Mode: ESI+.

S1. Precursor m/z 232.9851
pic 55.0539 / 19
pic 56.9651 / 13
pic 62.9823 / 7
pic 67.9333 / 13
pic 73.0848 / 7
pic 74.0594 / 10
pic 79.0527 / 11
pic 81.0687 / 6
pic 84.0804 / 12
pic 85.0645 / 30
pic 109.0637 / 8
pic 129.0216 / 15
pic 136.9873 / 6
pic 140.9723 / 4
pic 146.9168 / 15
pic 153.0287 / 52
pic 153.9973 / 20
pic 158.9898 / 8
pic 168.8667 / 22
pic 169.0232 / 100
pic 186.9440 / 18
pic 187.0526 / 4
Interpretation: Neutral losses: C2H6O to 186.9440, SO3 to 153.0287. By mass alone: 153.0287 C6H5N2O3+.

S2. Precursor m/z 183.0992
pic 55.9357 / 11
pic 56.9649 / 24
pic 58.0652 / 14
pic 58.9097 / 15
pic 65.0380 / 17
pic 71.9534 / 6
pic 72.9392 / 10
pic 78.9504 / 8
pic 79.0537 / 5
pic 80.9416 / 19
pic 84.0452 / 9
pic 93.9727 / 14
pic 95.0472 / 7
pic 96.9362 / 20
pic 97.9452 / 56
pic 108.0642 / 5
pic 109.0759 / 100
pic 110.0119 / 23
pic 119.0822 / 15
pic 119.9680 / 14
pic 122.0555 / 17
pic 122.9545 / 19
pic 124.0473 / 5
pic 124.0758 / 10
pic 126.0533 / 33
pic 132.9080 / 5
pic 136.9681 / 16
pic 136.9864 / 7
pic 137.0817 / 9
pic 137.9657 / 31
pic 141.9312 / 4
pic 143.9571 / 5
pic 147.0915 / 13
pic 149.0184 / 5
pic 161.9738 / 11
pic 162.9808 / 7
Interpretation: Neutral losses: CH2O2 + H2O to 119.0822. By mass alone: 137.0817 C6H9N4+, 124.0758 C7H10NO+, 109.0759 C6H9N2+, 65.0380 C5H5+, 58.0652 C3H8N+.

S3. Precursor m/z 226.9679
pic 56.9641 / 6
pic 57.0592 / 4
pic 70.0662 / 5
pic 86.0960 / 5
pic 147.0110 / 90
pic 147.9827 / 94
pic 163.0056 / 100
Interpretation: Neutral losses: SO3 to 147.0110. Tentative formulas, best first: C5H7O6S2+, score 0.76. If right, neutral C5H6O6S2, [M+H]+. If C5H7O6S2+: main product ions: 163.0056 C5H7O4S+, 147.0110 C5H7O3S+.

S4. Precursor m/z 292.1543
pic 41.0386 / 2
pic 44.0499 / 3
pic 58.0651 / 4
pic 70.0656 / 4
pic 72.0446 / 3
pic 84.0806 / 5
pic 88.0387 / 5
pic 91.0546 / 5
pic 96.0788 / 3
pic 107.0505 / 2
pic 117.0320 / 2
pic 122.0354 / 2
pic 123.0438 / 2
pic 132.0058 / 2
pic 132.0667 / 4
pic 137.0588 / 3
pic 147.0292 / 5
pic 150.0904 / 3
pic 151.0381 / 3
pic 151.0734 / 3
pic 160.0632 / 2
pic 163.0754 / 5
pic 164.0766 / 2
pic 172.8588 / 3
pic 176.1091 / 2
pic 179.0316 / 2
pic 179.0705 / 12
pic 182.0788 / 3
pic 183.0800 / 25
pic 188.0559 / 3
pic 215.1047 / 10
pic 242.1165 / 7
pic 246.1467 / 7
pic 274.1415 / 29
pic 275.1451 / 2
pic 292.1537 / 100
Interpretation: Likely formula C16H21NO4 ([M+H]+, ion C16H22NO4+). Confidence 0.80.
Assigned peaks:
m/z 41.0386 C3H5+
m/z 44.0499 C2H6N+
m/z 58.0651 C3H8N+
m/z 70.0656 C4H8N+
m/z 72.0446 C3H6NO+
m/z 84.0806 C5H10N+
m/z 88.0387 C3H6NO2+
m/z 91.0546 C7H7+
m/z 123.0438 C7H7O2+
m/z 137.0588 C8H9O2+
m/z 150.0904 C9H12NO+
m/z 151.0381 C8H7O3+
m/z 163.0754 C10H11O2+
m/z 179.0705 C10H11O3+
m/z 183.0800 C13H11O+
m/z 242.1165 C15H16NO2+ loss of CH6O2
m/z 292.1537 C16H22NO4+ (precursor)

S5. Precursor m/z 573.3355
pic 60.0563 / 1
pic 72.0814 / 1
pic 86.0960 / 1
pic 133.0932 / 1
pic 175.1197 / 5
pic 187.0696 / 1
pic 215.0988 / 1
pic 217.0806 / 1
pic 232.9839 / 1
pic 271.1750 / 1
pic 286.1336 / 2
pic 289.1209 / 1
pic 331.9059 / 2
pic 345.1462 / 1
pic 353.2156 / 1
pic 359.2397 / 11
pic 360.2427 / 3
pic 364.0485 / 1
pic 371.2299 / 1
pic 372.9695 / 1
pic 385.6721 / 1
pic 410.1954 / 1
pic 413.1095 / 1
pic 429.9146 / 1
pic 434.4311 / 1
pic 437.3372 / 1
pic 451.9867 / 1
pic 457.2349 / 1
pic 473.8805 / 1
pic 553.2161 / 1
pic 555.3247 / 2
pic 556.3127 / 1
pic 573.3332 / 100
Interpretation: Tentative composition C24H45N8O8+. Confidence 0.55.
Assigned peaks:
m/z 72.0814 C4H10N+
m/z 86.0960 C5H12N+
m/z 217.0806 C8H13N2O5+
m/z 271.1750 C12H23N4O3+
m/z 286.1336 C19H16N3+
m/z 353.2156 C16H33O8+
m/z 359.2397 C15H31N6O4+
m/z 555.3247 C24H43N8O7+ loss of H2O
m/z 573.3332 C24H45N8O8+ (precursor)

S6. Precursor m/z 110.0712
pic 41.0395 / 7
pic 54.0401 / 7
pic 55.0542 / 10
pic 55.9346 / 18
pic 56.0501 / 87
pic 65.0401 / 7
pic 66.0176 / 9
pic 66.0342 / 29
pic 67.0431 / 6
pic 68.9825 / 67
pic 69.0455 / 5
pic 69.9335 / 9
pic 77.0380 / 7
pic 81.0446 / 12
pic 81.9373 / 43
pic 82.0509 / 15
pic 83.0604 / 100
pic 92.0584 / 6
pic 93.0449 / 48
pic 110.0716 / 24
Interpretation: Tentative composition C5H8N3+. The call may need more than this one scan. Confidence 0.59.
Assigned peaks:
m/z 55.0542 C4H7+ loss of CHN3
m/z 56.0501 C3H6N+ loss of C2H2N2
m/z 66.0342 C4H4N+ loss of CH4N2
m/z 69.0455 C3H5N2+ loss of C2H3N
m/z 81.0446 C4H5N2+ loss of CH3N
m/z 83.0604 C4H7N2+ loss of HCN
m/z 93.0449 C5H5N2+ loss of NH3
m/z 110.0716 C5H8N3+ (precursor)

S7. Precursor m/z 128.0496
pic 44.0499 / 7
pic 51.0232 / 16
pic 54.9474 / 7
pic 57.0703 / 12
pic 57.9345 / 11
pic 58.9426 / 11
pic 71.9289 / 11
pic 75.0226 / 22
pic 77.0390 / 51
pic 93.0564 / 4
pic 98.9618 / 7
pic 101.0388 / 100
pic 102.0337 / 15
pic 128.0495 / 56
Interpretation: Likely formula C9H5N ([M+H]+, ion C9H6N+). Confidence 0.81.
Assigned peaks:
m/z 51.0232 C4H3+ loss of C5H3N
m/z 101.0388 C8H5+ loss of HCN
m/z 102.0337 C7H4N+ loss of C2H2
m/z 128.0495 C9H6N+ (precursor)

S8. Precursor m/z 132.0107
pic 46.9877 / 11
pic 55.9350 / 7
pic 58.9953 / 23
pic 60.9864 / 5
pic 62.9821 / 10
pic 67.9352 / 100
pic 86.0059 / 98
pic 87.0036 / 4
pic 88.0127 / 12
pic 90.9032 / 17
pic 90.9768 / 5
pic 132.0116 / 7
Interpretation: Likely formula C4H5NO2S ([M+H]+, ion C4H6NO2S+). Some main peaks are unassigned, so the spectrum may be mixed.

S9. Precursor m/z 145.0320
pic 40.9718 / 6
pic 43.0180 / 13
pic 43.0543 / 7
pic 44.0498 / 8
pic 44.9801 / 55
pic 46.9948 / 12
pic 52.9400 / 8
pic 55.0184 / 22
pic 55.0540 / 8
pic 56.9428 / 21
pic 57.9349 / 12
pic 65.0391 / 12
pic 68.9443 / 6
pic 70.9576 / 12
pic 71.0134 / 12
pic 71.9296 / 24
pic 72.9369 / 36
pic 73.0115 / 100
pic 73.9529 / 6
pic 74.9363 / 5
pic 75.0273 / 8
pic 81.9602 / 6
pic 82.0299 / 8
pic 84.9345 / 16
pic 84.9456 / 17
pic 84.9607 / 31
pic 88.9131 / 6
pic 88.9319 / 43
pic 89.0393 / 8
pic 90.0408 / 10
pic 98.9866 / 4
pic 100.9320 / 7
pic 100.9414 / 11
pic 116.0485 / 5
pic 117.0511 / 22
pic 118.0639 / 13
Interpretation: Tentative composition C6H9O2S+. The call may need more than this one scan. Some main peaks are unassigned, so the spectrum may be mixed.

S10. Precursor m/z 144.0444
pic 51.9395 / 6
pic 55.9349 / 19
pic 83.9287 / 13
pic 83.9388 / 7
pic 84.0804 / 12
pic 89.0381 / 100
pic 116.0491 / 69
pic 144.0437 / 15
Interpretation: Likely formula C9H5NO ([M+H]+, ion C9H6NO+). Confidence 0.84.
Assigned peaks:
m/z 89.0381 C7H5+ loss of C2HNO
m/z 116.0491 C8H6N+ loss of CO
m/z 144.0437 C9H6NO+ (precursor)

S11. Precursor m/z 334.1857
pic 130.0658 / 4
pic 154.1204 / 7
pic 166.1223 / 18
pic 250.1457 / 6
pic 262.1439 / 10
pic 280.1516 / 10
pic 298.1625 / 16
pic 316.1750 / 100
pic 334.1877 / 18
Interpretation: Likely formula C15H27NO7 ([M+H]+, ion C15H28NO7+). Confidence 0.89.
Assigned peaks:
m/z 166.1223 C10H16NO+
m/z 262.1439 C15H20NO3+ loss of H8O4
m/z 316.1750 C15H26NO6+ loss of H2O
m/z 334.1877 C15H28NO7+ (precursor)

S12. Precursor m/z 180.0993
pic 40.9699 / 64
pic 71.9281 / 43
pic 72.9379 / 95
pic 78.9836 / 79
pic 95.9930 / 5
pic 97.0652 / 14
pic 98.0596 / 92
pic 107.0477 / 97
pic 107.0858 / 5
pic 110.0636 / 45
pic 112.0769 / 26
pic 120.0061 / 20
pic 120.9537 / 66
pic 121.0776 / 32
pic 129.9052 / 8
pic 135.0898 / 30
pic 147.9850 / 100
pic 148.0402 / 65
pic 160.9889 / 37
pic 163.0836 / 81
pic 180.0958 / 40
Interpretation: By mass alone: 98.0596 C5H8NO+, 97.0652 C6H9O+.

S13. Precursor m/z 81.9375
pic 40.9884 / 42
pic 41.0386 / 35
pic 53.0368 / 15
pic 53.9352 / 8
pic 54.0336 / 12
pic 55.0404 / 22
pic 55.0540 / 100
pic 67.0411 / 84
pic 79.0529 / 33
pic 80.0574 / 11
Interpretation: Unknown.

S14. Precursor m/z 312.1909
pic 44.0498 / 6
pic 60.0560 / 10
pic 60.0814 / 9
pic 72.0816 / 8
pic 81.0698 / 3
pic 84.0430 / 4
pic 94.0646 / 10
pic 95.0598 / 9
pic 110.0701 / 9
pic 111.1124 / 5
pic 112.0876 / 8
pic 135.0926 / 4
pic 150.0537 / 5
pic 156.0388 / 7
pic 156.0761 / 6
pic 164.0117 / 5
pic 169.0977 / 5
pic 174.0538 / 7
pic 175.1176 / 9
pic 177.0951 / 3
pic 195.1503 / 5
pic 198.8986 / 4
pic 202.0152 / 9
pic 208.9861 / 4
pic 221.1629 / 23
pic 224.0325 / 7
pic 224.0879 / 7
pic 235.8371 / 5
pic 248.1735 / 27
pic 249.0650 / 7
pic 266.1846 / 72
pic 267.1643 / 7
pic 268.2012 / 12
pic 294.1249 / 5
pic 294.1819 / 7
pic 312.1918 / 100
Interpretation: Neutral losses: CO2 to 268.2012, CH2O2 to 266.1846, CH2O2 + H2O to 248.1735. By mass alone: 156.0761 C6H10N3O2+, 95.0598 C5H7N2+, 94.0646 C6H8N+, 44.0498 C2H6N+.

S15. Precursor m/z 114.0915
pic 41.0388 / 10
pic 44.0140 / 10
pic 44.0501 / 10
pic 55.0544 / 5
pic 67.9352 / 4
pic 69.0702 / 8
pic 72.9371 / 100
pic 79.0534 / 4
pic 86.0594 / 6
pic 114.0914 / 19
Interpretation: By mass alone: 86.0594 C4H8NO+, 69.0702 C5H9+, 55.0544 C4H7+, 41.0388 C3H5+.

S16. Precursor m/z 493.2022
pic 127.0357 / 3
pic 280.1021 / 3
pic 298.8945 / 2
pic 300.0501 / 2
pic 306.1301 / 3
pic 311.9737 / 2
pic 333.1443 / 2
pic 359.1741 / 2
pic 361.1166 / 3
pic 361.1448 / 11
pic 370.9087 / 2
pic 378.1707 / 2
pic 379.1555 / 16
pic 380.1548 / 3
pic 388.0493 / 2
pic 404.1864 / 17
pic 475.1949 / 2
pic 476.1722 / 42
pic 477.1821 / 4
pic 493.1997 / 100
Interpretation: No confident match or formula.

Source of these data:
Sample origin: Homo sapiens
Mass spectrometer: 6545 Q-TOF LC/MS
Study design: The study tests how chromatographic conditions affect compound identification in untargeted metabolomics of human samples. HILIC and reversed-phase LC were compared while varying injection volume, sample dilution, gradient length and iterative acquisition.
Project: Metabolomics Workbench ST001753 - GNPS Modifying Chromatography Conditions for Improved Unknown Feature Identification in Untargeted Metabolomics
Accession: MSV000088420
